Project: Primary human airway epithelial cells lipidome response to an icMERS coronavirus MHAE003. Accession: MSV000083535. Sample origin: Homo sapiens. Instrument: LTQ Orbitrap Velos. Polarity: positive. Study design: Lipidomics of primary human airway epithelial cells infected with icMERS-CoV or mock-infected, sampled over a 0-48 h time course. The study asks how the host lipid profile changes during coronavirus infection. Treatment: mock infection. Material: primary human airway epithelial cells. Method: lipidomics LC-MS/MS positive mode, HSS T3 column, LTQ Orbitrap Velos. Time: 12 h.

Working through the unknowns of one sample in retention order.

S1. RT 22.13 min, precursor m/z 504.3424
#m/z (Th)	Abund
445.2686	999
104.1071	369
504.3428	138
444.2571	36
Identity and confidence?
Likely formula C24H52NO6P ([M+Na]+, ion C24H52NNaO6P+). Class: Glycerophospholipids. Confidence 0.99.
Peak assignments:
104.1071 C5H14NO+
445.2686 C21H43NaO6P+ (C3H9N lost)
504.3428 precursor

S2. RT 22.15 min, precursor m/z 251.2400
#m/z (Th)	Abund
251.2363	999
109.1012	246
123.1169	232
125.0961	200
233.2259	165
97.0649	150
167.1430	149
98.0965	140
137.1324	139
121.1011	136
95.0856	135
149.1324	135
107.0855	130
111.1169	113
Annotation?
Unknown.

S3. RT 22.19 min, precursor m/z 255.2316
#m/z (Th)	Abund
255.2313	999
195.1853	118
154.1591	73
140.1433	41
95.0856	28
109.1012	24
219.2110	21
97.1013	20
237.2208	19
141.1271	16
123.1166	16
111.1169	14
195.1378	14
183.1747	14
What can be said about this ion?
Likely formula C16H30O2 ([M+H]+, ion C16H31O2+).

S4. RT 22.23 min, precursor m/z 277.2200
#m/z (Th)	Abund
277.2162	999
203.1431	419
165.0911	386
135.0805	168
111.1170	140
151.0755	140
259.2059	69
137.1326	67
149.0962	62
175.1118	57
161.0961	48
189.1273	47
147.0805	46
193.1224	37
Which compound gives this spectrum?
No annotation.

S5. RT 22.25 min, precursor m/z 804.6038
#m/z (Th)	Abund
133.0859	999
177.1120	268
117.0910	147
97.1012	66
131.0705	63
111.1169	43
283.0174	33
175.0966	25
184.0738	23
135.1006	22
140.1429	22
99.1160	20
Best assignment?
Tentatively CCCCCCCCCCCCCCOCCOCCOCCOCCOCCOCCOCCOCCOCCOCCOCCOCCOCCO or a related isomer (C40H82O14, [M+NH4]+). Class: Organooxygen compounds. Confidence 0.51.
Peak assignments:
97.1012 C7H13+
111.1169 C8H15+
117.0910 C6H13O2+
131.0705 C6H11O3+
133.0859 C6H13O3+
177.1120 C8H17O4+
Chance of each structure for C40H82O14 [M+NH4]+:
CCCCCCCCCCCCCCOCCOCCOCCOCCOCCOCCOCCOCCOCCOCCOCCOCCOCCO (0.51)
none of these (0.49)

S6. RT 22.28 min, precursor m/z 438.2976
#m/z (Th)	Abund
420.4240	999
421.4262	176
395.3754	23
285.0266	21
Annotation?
Composition C21H45NO6P+; not identified further. This scan alone may not settle the call. Some main peaks are unassigned, so the spectrum may be mixed.

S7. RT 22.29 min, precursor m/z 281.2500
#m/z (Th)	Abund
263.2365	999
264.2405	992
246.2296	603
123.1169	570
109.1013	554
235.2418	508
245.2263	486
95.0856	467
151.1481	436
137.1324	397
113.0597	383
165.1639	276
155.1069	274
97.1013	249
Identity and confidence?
Unassigned.

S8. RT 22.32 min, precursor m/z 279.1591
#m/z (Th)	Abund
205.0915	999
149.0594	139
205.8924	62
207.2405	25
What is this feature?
Best ion formula, uncertain: C16H23O4+. Some main peaks are unassigned, so the spectrum may be mixed.

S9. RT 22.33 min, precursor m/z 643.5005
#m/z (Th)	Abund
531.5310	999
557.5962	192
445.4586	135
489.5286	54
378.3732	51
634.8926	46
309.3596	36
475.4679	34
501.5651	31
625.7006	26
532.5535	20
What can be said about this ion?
Likely inorganic or metal-containing ion. This scan alone may not settle the call. Confidence 0.78.

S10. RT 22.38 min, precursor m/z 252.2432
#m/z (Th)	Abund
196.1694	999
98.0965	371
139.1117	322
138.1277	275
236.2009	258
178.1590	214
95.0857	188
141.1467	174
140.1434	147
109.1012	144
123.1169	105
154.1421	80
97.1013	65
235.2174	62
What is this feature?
Best ion formula, uncertain: C15H30N3+. This scan alone may not settle the call.

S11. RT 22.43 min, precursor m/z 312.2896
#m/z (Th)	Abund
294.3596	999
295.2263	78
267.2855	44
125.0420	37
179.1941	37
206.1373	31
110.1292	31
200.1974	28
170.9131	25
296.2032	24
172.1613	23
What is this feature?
Best ion formula, uncertain: C19H38NO2+. Some main peaks are unassigned, so the spectrum may be mixed.

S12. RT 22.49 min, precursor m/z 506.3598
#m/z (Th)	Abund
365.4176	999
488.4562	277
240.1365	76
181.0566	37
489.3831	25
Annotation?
Best ion formula, uncertain: C26H53NO6P+. Some main peaks are unassigned, so the spectrum may be mixed.

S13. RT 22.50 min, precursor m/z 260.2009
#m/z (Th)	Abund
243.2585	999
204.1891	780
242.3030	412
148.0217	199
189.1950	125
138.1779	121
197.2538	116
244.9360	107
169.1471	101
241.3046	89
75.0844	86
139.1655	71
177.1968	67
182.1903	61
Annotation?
Best ion formula, uncertain: C17H26NO+.

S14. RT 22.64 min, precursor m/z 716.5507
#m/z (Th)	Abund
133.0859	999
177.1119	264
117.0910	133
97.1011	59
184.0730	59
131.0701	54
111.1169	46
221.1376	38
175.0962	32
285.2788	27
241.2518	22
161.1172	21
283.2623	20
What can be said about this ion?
Tentatively CCCCCCCCCCCCCCOCCOCCOCCOCCOCCOCCOCCOCCOCCOCCOCCO or a related isomer (C36H74O12, [M+NH4]+). Confidence 0.52.
Peak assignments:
97.1011 C7H13+
111.1169 C8H15+
117.0910 C6H13O2+
131.0701 C6H11O3+
133.0859 C6H13O3+
177.1119 C8H17O4+
Chance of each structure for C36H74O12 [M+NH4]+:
CCCCCCCCCCCCCCOCCOCCOCCOCCOCCOCCOCCOCCOCCOCCOCCO (0.52)
none of these (0.48)

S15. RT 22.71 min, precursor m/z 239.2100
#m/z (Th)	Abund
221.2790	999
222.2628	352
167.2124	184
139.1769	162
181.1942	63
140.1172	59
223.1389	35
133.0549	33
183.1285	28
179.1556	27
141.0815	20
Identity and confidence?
Best ion formula, uncertain: C14H27N2O+. This scan alone may not settle the call. Some main peaks are unassigned, so the spectrum may be mixed.

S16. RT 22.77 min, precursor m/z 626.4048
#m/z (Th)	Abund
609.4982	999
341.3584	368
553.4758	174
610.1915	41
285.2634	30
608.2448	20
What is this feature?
Composition C37H56NO7+; not identified further. This scan alone may not settle the call. Some main peaks are unassigned, so the spectrum may be mixed.

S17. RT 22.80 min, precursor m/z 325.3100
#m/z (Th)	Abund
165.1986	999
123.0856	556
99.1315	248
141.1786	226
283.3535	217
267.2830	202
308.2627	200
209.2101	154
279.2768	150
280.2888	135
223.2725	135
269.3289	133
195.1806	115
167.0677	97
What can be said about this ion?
Best ion formula, uncertain: C21H41O2+. This scan alone may not settle the call. Some main peaks are unassigned, so the spectrum may be mixed.

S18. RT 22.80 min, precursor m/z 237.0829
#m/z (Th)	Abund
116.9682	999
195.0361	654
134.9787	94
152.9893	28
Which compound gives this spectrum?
Likely calcium adduct ion: CaC8H21O3S+. Confidence 0.93.

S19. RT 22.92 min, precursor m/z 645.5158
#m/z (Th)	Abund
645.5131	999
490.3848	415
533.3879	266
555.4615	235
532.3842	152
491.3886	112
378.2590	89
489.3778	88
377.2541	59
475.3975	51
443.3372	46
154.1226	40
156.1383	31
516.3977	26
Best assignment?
Likely inorganic or metal-containing ion. This scan alone may not settle the call. Confidence 0.57.

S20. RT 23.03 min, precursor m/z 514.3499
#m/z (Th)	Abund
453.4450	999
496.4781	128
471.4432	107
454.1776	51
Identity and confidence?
Best ion formula, uncertain: C24H53NO8P+. This scan alone may not settle the call. Some main peaks are unassigned, so the spectrum may be mixed.

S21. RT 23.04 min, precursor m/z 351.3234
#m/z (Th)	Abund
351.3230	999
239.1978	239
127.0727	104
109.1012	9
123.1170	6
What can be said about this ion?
Likely formula C19H38N6 ([M+H]+, ion C19H39N6+). Confidence 0.80.
Peak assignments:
239.1978 C11H23N6+
351.3230 precursor
Chance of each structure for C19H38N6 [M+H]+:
CC(C)(C)CC(C)(C)Nc1nc(N)nc(NC(C)(C)CC(C)(C)C)n1 (in silico) (0.18)
none of these (0.82)

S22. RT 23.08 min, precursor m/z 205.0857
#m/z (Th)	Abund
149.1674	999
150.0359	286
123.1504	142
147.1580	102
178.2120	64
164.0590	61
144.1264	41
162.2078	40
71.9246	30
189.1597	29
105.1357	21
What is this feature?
Composition C12H13O3+; not identified further. This scan alone may not settle the call. Some main peaks are unassigned, so the spectrum may be mixed.

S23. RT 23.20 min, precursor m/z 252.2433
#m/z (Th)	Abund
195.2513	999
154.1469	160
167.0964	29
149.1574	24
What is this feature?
Composition C15H30N3+; not identified further. This scan alone may not settle the call. Some main peaks are unassigned, so the spectrum may be mixed.

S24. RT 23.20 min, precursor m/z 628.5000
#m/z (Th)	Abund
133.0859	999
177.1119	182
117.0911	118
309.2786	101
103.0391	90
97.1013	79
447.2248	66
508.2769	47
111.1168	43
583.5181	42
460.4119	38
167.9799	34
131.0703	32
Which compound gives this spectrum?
Tentatively CCCCCCCCCCCCCCOCCOCCOCCOCCOCCOCCOCCOCCOCCO or a related isomer (C32H66O10, [M+NH4]+). Class: Organooxygen compounds. Confidence 0.50.
Peak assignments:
97.1013 C7H13+
103.0391 C4H7O3+
111.1168 C8H15+
117.0911 C6H13O2+
133.0859 C6H13O3+
177.1119 C8H17O4+
309.2786 C20H37O2+
Chance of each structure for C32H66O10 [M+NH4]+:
CCCCCCCCCCCCCCOCCOCCOCCOCCOCCOCCOCCOCCOCCO (0.50)
none of these (0.50)

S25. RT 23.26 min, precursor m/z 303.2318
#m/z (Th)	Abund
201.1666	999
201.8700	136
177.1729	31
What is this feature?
Best ion formula, uncertain: C20H31O2+. This scan alone may not settle the call. Some main peaks are unassigned, so the spectrum may be mixed.

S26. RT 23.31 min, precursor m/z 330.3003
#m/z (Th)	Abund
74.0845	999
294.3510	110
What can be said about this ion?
Composition C19H40NO3+; not identified further. This scan alone may not settle the call. Some main peaks are unassigned, so the spectrum may be mixed.

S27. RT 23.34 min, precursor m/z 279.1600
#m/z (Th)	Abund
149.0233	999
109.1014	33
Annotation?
Tentatively Dibutyl phthalate, CCCCOC(=O)c1ccccc1C(=O)OCCCC or a related isomer (C16H22O4, [M+H]+). Class: Benzene and substituted derivatives. Confidence 0.52.
Peak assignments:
149.0233 C8H5O3+
Chance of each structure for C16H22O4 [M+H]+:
Dibutyl phthalate, CCCCOC(=O)c1ccccc1C(=O)OCCCC (0.52)
Diisobutyl phthalate, CC(C)COC(=O)c1ccccc1C(=O)OCC(C)C (0.07)
MEHP, CCCCC(CC)COC(=O)c1ccccc1C(=O)O (0.05)
none of these (0.36)

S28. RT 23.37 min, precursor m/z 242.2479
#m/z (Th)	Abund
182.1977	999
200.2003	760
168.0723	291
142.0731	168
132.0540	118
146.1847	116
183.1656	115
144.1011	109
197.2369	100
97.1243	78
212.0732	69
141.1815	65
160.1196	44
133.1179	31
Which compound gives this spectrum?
Best ion formula, uncertain: C15H32NO+. This scan alone may not settle the call. Some main peaks are unassigned, so the spectrum may be mixed.

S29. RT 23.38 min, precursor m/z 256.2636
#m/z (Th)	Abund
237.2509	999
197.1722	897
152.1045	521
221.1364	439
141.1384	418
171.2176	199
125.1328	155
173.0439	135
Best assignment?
Best ion formula, uncertain: C16H34NO+. Some main peaks are unassigned, so the spectrum may be mixed.
